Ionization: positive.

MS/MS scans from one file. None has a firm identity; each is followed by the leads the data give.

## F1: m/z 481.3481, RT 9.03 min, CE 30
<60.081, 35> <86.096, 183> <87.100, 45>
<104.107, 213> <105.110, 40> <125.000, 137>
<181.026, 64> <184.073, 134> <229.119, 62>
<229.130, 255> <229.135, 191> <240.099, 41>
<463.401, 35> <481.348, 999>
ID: Likely formula C24H50NO6P ([M+H]+, ion C24H51NO6P+). Likely class: Glycerophospholipids. What was isolated is the M+1 isotope of that ion.

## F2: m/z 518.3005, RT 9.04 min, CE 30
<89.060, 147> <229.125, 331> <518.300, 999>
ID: Composition C24H50KNO6P+; not identified further. This ion alone may not settle the call.

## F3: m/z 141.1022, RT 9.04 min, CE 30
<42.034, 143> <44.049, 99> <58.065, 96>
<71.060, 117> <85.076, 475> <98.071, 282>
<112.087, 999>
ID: Likely formula C7H12N2O ([M+H]+, ion C7H13N2O+).

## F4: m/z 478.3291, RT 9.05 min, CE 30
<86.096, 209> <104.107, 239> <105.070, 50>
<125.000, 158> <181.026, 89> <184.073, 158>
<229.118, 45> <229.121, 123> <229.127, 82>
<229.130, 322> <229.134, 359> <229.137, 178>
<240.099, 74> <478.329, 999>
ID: Ion formula probably C24H49NO6P+.

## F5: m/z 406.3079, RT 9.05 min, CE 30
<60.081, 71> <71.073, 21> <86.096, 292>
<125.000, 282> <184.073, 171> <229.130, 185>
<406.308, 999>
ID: Composition C21H45NO4P+; not identified further.

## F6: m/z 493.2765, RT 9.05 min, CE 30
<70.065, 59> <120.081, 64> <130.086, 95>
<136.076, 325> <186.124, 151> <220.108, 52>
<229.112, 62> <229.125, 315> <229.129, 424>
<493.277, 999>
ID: Fragments with one fitting formula: 136.076 C8H10NO+, 130.086 C6H12NO2+, 120.081 C8H10N+, 70.065 C4H8N+. Possible markers: 136.076 (tyrosine immonium), 120.081 (phenylalanine immonium).

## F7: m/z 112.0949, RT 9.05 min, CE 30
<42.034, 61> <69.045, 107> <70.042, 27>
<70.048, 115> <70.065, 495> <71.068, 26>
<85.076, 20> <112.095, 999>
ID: Composition C6H11N2+; not identified further. What was isolated is the M+1 isotope of that ion.

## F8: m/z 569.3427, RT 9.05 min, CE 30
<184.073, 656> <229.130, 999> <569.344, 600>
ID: Probably LPC 22:6, C30H50NO7P, as [M+H]+. What was isolated is the M+1 isotope of that ion.

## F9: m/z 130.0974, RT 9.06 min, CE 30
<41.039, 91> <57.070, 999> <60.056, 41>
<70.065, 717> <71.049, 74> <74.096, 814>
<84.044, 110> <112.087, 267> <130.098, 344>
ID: Ion formula probably C5H12N3O+. The call may need more than this one scan.
Peak assignments: 41.039 C3H5+ loss of C2H7N3O; 57.070 C4H9+ loss of CH3N3O; 70.065 C4H8N+ loss of CH4N2O; 71.049 C4H7O+ loss of CH5N3; 74.096 C4H12N+ loss of CN2O; 84.044 C4H6NO+ loss of CH6N2; 112.087 C5H10N3+ loss of H2O; 130.098 C5H12N3O+ (precursor)

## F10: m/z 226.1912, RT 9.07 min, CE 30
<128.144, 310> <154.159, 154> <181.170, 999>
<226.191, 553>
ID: Likely formula C12H23N3O ([M+H]+, ion C12H24N3O+). Likely class: Carboxylic acids and derivatives.
Peak assignments: 128.144 C8H18N+ loss of C4H6N2O; 154.159 C10H20N+ loss of C2H4N2O; 181.170 C11H21N2+ loss of CH3NO; 226.191 C12H24N3O+ (precursor)

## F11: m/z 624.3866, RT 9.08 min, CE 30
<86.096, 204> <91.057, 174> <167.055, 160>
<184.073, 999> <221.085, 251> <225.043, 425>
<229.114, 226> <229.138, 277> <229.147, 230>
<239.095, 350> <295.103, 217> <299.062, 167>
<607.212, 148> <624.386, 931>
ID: Ion formula probably C30H59NO10P+.
Peak assignments: 86.096 C5H12N+; 167.055 C5H11O6+; 184.073 C5H15NO4P+; 225.043 C13H7NO3+•; 239.095 C15H13NO2+•; 624.386 C30H59NO10P+ (precursor)

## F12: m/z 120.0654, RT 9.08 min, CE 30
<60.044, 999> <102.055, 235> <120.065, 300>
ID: [M+H]+ of C4H9NO3, probably COC(=O)C(N)CO. Likely class: Carboxylic acids and derivatives.
Peak assignments: 60.044 C2H6NO+ loss of C2H4O2; 102.055 C4H8NO2+ loss of H2O; 120.065 C4H10NO3+ (precursor)
Chance of each structure for C4H9NO3 [M+H]+: COC(=O)C(N)CO 70%; not listed 30%

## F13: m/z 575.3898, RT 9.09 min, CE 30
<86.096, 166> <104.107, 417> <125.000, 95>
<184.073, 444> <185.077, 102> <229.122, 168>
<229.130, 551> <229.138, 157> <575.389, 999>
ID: Lipid LPC 22:3 (C30H56NO7P, [M+H]+); chains and positions are not fixed. What was isolated is the M+1 isotope of that ion.

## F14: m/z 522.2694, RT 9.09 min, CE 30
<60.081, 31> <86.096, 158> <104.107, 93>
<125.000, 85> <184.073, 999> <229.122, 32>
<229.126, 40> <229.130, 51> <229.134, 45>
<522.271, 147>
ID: Fragments with one fitting formula: 104.107 C5H14NO+, 86.096 C5H12N+.

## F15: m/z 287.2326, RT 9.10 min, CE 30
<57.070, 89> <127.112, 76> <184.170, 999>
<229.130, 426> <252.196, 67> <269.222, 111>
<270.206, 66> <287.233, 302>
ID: [M+H]+ of C15H30N2O3; best candidate, uncertain: carboxymethyl-dimethyl-[3-(octanoylamino)propyl]azanium, CCCCCCCC(=O)NCCC[N+](C)(C)CC(=O)[O-].
Peak assignments: 57.070 C4H9+; 127.112 C8H15O+; 184.170 C11H22NO+; 252.196 C15H26NO2+ loss of H2O + NH3; 269.222 C15H29N2O2+ loss of H2O; 270.206 C15H28NO3+ loss of NH3; 287.233 C15H31N2O3+ (precursor)
Chance of each structure for C15H30N2O3 [M+H]+: carboxymethyl-dimethyl-[3-(octanoylamino)propyl]azanium, CCCCCCCC(=O)NCCC[N+](C)(C)CC(=O)[O-] 69%; not listed 31%

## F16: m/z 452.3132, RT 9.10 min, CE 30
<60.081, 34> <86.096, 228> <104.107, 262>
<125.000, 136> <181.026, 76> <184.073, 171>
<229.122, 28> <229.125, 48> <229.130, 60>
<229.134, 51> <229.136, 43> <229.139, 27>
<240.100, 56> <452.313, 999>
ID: Likely formula C22H46NO6P ([M+H]+, ion C22H47NO6P+). Likely class: Glycerophospholipids.
Peak assignments: 60.081 C3H10N+; 86.096 C5H12N+; 104.107 C5H14NO+; 125.000 C2H6O4P+; 181.026 C5H10O5P+; 184.073 C5H15NO4P+; 240.100 C8H19NO5P+; 452.313 C22H47NO6P+ (precursor)

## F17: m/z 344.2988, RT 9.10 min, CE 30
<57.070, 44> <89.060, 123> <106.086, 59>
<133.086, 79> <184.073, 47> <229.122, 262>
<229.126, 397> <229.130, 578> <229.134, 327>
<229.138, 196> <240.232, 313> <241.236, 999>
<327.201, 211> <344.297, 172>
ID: Fragments with one fitting formula: 133.086 C6H13O3+, 106.086 C4H12NO2+, 89.060 C4H9O2+.

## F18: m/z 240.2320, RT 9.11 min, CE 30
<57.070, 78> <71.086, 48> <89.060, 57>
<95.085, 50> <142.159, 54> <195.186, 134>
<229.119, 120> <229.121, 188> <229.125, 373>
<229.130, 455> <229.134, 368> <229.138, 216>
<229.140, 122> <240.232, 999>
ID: Ion formula probably C15H30NO+. The call may need more than this one scan. Much of the strong signal is not assigned to this ion.

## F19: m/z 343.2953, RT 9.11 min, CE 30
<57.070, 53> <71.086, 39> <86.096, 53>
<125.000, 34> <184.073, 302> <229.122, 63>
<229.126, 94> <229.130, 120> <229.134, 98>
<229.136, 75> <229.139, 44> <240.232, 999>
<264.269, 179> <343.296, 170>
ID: Fragments with one fitting formula: 86.096 C5H12N+, 57.070 C4H9+.

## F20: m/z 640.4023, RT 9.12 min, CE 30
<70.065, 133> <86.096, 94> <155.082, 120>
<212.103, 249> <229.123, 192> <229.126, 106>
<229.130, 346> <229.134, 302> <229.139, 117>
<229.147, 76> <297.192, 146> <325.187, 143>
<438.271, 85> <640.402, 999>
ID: Ion formula probably C30H54N7O8+. The call may need more than this one scan.
Peak assignments: 70.065 C4H8N+; 86.096 C5H12N+; 155.082 C7H11N2O2+; 212.103 C9H14N3O3+; 297.192 C14H25N4O3+; 325.187 C15H25N4O4+; 438.271 C21H36N5O5+; 640.402 C30H54N7O8+ (precursor)

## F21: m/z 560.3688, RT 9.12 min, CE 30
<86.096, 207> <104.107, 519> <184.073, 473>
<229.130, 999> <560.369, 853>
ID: Probably LPC 19:0, C27H56NO7P, as [M+Na]+. This ion alone may not settle the call.
Peak assignments: 86.096 C5H12N+; 104.107 C5H14NO+; 560.369 C27H56NNaO7P+ (precursor)

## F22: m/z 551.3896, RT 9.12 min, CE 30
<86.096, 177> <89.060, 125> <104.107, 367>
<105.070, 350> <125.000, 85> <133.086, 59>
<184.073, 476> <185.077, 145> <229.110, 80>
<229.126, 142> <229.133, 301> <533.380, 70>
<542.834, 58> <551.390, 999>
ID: Lipid LPC 20:1 (C28H56NO7P, [M+H]+); chains and positions are not fixed. What was isolated is the M+1 isotope of that ion.

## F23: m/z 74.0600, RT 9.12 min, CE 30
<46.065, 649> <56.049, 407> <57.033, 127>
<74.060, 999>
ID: Likely formula C3H7NO ([M+H]+, ion C3H8NO+).
Peak assignments: 46.065 C2H8N+ loss of CO; 56.049 C3H6N+ loss of H2O; 57.033 C3H5O+ loss of NH3; 74.060 C3H8NO+ (precursor)
Chance of each structure for C3H7NO [M+H]+: Aminoacetone, CC(=O)CN 39%; Propanamide, CCC(N)=O 9%; 2-aminoprop-2-en-1-ol, C=C(N)CO 3%; not listed 49%

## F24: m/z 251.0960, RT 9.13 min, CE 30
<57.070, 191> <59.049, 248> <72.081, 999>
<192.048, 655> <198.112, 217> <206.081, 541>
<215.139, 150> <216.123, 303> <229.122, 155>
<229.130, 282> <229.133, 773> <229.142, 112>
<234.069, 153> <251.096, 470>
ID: Losses from the precursor: NH3 to 234.069. Fragments with one fitting formula: 72.081 C4H10N+, 59.049 C3H7O+, 57.070 C4H9+.

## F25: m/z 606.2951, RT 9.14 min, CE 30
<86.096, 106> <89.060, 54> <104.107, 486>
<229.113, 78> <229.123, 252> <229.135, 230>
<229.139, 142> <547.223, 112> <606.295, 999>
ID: Probably LPC 22:6, C30H50NO7P, as [M+K]+.
Peak assignments: 86.096 C5H12N+; 104.107 C5H14NO+; 547.223 C27H41KO7P+ loss of C3H9N; 606.295 C30H50KNO7P+ (precursor)

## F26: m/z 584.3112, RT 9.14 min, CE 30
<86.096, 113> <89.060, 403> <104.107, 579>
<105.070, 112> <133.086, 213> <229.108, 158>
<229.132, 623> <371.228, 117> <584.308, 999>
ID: Fragments with one fitting formula: 133.086 C6H13O3+, 105.070 C8H9+, 104.107 C5H14NO+, 89.060 C4H9O2+, 86.096 C5H12N+. Possible markers: 133.086 (polyethylene glycol unit), 104.107 (choline), 89.060 (polyethylene glycol unit).

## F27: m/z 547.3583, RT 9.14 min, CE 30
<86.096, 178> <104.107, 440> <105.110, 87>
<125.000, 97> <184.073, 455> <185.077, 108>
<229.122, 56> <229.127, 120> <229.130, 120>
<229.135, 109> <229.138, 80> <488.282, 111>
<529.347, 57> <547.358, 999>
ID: A weak lead: LPC 20:3, C28H52NO7P, [M+H]+. What was isolated is the M+1 isotope of that ion.

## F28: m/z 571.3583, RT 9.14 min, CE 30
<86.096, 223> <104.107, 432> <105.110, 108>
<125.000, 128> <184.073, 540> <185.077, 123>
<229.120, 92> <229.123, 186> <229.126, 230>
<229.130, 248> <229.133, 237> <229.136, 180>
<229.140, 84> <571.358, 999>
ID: Likely formula C30H52NO7P ([M+H]+, ion C30H53NO7P+). Likely class: Glycerophospholipids. What was isolated is the M+1 isotope of that ion.

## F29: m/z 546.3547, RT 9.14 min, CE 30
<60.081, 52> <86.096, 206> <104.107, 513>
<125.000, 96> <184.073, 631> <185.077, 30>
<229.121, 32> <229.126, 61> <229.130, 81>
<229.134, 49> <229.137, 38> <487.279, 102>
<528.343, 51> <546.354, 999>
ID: Ion formula probably C26H54NNaO7P+. Likely class: Glycerophospholipids. This ion alone may not settle the call.
Peak assignments: 60.081 C3H10N+; 86.096 C5H12N+; 104.107 C5H14NO+; 487.279 C23H45NaO7P+ loss of C3H9N; 528.343 C26H52NNaO6P+ loss of H2O; 546.354 C26H54NNaO7P+ (precursor)
